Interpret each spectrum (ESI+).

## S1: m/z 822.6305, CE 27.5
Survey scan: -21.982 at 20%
86.0963	6 C5H12N+
91.9512	14
146.9825	14
184.0738	100 C5H15NO4P+
639.5328	8
Ion C48H89NO7P+, likely [M+H]+ of C48H88NO7P; structure open. Confidence 0.77. Elutes at 784 s.

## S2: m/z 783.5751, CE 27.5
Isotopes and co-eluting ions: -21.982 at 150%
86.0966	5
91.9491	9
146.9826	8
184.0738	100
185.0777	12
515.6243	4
Best ion formula, uncertain: C42H82NNaO8P+. The selected precursor is its M+1 isotope peak. Confidence 0.56. Elutes at 785 s.

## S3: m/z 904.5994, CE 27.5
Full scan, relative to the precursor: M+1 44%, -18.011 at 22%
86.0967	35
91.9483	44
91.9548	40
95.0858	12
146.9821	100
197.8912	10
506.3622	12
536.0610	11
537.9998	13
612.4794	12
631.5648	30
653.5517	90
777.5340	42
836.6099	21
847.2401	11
By mass alone: 95.0858 C7H11+, 86.0967 C5H12N+. Possible markers: 86.0967 (leucine or isoleucine immonium). Elutes at 788 s.

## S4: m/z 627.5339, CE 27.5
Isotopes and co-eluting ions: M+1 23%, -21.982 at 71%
57.0706	38 C4H9+
67.0547	48 C5H7+
70.0298	24
71.0860	43 C5H11+
81.0702	49 C6H9+
91.9540	100
95.0861	43 C7H11+
109.1022	36 C8H13+
112.0679	30
121.1021	60 C9H13+
132.9357	28
260.2076	34
464.0529	33
536.8408	36
Best ion formula, uncertain: C39H72NaO4+. Another ion of the same compound would help confirm this. Confidence 0.58. Elutes at 791 s.

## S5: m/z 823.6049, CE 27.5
86.0967	5 C5H12N+
184.0740	100
185.0775	12
Probably SM 40:2;O2, C45H89N2O6P, as [M+K]+. Another ion of the same compound would help confirm this. Confidence 0.71. The spectrum may be mixed. Elutes at 793 s.

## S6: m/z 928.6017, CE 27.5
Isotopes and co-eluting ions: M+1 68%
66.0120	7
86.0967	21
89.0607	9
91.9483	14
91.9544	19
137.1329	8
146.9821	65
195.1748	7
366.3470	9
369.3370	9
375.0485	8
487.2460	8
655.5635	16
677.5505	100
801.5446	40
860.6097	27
By mass alone: 137.1329 C10H17+, 89.0607 C4H9O2+, 86.0967 C5H12N+. Possible markers: 86.0967 (leucine or isoleucine immonium). Elutes at 798 s.

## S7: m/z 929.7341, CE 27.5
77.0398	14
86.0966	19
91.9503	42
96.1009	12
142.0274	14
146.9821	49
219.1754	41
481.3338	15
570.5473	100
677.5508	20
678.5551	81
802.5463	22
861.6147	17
By mass alone: 86.0966 C5H12N+, 77.0398 C6H5+. Possible markers: 86.0966 (leucine or isoleucine immonium). The spectrum may be mixed. Elutes at 799 s.

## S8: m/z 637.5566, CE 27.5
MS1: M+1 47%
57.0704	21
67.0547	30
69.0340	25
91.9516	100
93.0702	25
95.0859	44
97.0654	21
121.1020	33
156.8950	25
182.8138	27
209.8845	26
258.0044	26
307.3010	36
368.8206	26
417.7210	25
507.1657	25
By mass alone: 121.1020 C9H13+, 95.0859 C7H11+, 93.0702 C7H9+, 67.0547 C5H7+, 57.0704 C4H9+. Elutes at 799 s.

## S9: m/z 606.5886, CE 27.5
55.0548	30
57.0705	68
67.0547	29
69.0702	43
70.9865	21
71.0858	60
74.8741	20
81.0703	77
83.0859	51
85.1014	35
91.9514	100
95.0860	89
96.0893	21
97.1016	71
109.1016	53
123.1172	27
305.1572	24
By mass alone: 123.1172 C9H15+, 109.1016 C8H13+, 97.1016 C7H13+, 95.0860 C7H11+, 85.1014 C6H13+, 83.0859 C6H11+, 81.0703 C6H9+, 71.0858 C5H11+, 69.0702 C5H9+, 67.0547 C5H7+, 57.0705 C4H9+, 55.0548 C4H7+. The spectrum may be mixed. Elutes at 805 s.

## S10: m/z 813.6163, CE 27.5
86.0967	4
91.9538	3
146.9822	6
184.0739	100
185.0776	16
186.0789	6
Lipid PC 38:3 (C46H86NO8P, [M+H]+); chains and positions are not fixed. The selected precursor is its M+1 isotope peak. Confidence 0.91. The spectrum may be mixed. Elutes at 805 s.

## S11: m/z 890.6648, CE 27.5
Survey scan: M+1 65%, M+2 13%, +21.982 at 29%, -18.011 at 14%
86.0967	4
91.9486	11
91.9550	6
184.0739	100 C5H15NO4P+
822.5356	6
Probably PC 44:6, C52H92NO8P, as [M+H]+. A better scan would help confirm this. Confidence 0.75. Elutes at 805 s.

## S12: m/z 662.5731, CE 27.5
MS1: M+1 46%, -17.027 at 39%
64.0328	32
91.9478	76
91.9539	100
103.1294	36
Likely inorganic or metal-containing ion. Confidence 0.65. Elutes at 808 s.

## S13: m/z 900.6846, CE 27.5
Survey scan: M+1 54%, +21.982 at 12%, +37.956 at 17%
65.0330	6
86.0969	12 C5H12N+
89.0418	6
91.9504	12
184.0740	100 C5H15NO4P+
252.2406	8
356.1635	8
504.4821	7 C33H62NO2+
635.0024	7
649.5151	8
686.2143	10
Ion C54H95NO7P+, likely [M+H]+ of C54H94NO7P; structure open. Confidence 0.80. Elutes at 808 s.

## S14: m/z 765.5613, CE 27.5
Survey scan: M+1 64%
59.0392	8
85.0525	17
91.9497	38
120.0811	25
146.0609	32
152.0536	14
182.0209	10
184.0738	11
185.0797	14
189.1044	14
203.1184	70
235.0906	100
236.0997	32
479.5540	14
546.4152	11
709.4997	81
Neutral losses: C4H8 to 709.4997. By mass alone: 120.0811 C8H10N+. Possible markers: 120.0811 (phenylalanine immonium). Elutes at 820 s.

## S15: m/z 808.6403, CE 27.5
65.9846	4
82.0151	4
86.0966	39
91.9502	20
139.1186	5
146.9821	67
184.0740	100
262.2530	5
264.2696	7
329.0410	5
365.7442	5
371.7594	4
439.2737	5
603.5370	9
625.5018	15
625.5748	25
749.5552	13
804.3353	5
Ion formula C45H89N2NaO6P+; adduct and structure open. Likely class: Sphingolipids. The selected precursor is its M+1 isotope peak. Confidence 0.94. The spectrum may be mixed. Elutes at 820 s.

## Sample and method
Source: Mus musculus
Mass spectrometer: Thermo Q Exactive Orbitrap
This injection: treatment: vehicle; material: blood plasma; medium: high-fat diet; chromatography: Reversed phase; Thermo Acclaim C30 (150 x 2.1mm,3um); diet: HFD; sample source: Plasma
Project: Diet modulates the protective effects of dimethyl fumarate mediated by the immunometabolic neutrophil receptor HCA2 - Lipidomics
